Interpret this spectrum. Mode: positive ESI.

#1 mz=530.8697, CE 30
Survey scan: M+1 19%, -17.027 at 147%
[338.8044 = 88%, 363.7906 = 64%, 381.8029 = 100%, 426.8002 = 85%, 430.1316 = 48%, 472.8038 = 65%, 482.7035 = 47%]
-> Likely inorganic or metal-containing ion. (p = 0.80). tR 3462 s.

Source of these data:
Study organism: Reticulitermes speratus
Acquired on: Q Exactive
This injection: organism: Reticulitermes speratus; isolate: KF_MT552; tissue: King food
Repository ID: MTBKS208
